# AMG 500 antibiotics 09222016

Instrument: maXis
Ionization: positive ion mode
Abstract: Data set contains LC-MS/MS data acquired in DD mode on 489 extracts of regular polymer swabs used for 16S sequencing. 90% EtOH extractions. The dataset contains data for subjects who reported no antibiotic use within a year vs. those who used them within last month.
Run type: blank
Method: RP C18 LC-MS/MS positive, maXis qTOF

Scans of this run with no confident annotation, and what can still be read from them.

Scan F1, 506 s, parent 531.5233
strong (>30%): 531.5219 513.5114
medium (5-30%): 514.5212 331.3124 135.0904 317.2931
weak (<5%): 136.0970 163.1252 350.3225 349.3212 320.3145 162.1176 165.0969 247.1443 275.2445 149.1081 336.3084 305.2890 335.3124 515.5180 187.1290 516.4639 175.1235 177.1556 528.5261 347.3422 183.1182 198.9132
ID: Mass differences fit H2O to 513.5114. Candidate ion formulas, none certain: C35H67N2O+, score 0.74. The first would be C35H66N2O as [M+H]+. If C35H67N2O+: peaks explained: 513.5114 C35H65N2+, 349.3212 C22H41N2O+, 347.3422 C23H43N2+, 331.3124 C22H39N2+, 317.2931 C21H37N2+, 175.1235 C11H15N2+, 149.1081 C9H13N2+.

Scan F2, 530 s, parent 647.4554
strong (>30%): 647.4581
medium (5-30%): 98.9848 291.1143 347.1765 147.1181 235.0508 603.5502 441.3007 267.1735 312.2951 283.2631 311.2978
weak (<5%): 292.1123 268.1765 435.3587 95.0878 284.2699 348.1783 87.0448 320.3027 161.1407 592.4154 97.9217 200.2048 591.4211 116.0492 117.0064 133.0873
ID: Best ion formula, uncertain: C42H64O3P+. A better scan would help confirm this.

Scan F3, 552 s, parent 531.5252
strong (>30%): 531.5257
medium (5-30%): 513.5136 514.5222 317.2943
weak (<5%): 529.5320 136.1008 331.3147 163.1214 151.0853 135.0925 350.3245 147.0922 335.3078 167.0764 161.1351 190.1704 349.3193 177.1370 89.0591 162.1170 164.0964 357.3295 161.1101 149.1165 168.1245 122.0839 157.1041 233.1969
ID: Best ion formula, uncertain: C35H67N2O+.
Annotated peaks: 531.5257: C35H67N2O+ precursor; 514.5222: C35H66N2+•; 513.5136: C35H65N2+ (loss of H2O); 349.3193: C22H41N2O+; 317.2943: C21H37N2+; 147.0922: C9H11N2+; 135.0925: C8H11N2+

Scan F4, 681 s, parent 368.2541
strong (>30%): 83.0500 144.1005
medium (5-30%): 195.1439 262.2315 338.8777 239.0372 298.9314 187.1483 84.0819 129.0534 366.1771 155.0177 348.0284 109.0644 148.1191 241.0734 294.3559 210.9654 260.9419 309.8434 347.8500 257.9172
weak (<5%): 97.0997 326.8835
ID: Ion C19H34N3O4+, likely [M+H]+ of C19H33N3O4; structure open.
Annotated peaks: 187.1483: C14H19+; 109.0644: C7H9O+; 83.0500: C5H7O+
